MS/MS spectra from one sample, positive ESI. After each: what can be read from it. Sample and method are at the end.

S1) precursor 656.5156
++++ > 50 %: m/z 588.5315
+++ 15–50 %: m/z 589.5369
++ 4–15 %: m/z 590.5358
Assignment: Reads as inorganic or metal-containing ion. Confidence 0.80. Retention 726 s.

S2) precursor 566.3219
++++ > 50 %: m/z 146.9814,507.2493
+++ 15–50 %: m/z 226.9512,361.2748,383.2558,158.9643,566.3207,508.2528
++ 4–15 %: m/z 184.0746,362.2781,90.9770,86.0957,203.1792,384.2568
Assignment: Ion C28H50NNaO7P+, likely [M+Na]+ of C28H50NO7P; structure open. Retention 792 s.

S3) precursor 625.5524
++++ > 50 %: m/z 115.0864 [C5H11N2O+],625.5521 [C37H73N2O5+ precursor],622.0302,365.3160 [C22H41N2O2+],383.3270 [C22H43N2O3+]
+++ 15–50 %: m/z 366.3057,264.2685 [C18H34N+],401.3385,623.0331,384.3274,357.3120,116.0710 [C5H10NO2+]
++ 4–15 %: m/z 540.0056,347.3073
Assignment: Ion C37H73N2O5+, likely [M+H]+ of C37H72N2O5; structure open. Class: Carboxylic acids and derivatives. Confidence 0.95. Retention 784 s.
Possible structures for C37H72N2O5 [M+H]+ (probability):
  Ornithine-containing lipid, CC(C)CCCCCCCCCCCC(=O)OC(CCCCCCCCCCCC(C)C)CC(=O)NC(CCCN)C(=O)O 19%
  other 81%

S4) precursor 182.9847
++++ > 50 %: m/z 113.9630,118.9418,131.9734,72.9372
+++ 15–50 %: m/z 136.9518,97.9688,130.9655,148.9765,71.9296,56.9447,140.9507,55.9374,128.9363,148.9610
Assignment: Reads as inorganic or metal-containing ion. Confidence 0.80. Retention 804 s.

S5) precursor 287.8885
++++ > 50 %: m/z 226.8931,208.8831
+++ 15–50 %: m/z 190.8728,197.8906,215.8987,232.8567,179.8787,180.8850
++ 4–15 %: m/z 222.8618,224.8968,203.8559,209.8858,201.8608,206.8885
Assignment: Reads as inorganic or metal-containing ion. Confidence 0.80. Retention 798 s.

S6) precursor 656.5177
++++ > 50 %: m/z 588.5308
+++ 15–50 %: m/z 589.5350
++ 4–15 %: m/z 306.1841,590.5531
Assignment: Reads as inorganic or metal-containing ion. A better scan would help confirm this. Confidence 0.78. Retention 727 s.

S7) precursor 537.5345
++++ > 50 %: m/z 282.2785 [C18H36NO+]
+++ 15–50 %: m/z 283.2821,299.3047 [C18H39N2O+]
++ 4–15 %: m/z 281.2942 [C18H37N2+]
+ ≤ 4 %: m/z 300.3084
Assignment: Tentatively N-[2-(hexadecanoylamino)ethyl]hexadecanamide, CCCCCCCCCCCCCCCC(=O)NCCNC(=O)CCCCCCCCCCCCCCC or a related isomer (C34H68N2O2, [M+H]+). Class: Fatty Acyls. Confidence 0.68. Retention 717 s.
Possible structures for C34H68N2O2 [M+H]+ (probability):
  N-[2-(hexadecanoylamino)ethyl]hexadecanamide, CCCCCCCCCCCCCCCC(=O)NCCNC(=O)CCCCCCCCCCCCCCC 68%
  other 32%

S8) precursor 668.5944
++++ > 50 %: m/z 668.5953 [C42H79NNaO3+ precursor]
++ 4–15 %: m/z 115.0864,385.3060 [C24H42NaO2+]
+ ≤ 4 %: m/z 367.2956,403.3172,349.2834,386.3076,116.0706 [C5H10NO2+],133.0981,350.2705,368.2835,397.3422 [C26H46NaO+],427.2904,141.0672
Assignment: The ion is C42H79NNaO3+. Class: Sphingolipids. Another ion of the same compound would help confirm this. Confidence 0.98. Retention 781 s.

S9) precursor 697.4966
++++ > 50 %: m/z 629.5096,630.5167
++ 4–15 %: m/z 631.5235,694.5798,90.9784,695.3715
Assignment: Reads as inorganic or metal-containing ion. Confidence 0.80. Retention 735 s.

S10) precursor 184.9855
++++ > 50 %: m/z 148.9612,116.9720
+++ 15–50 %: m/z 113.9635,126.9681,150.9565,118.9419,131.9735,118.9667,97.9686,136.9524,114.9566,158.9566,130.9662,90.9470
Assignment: Reads as inorganic or metal-containing ion. Confidence 0.80. Retention 796 s.

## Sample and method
Source given for the study: food metagenome
Mass spectrometer: maXis
Preparation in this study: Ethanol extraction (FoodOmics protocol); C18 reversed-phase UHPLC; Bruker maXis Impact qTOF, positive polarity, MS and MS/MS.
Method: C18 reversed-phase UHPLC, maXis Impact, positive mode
Material: turkey
Extract: ethanol
Data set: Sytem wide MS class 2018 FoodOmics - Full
Tags: GFOP, MS course project, food, beverage, tomato, tea
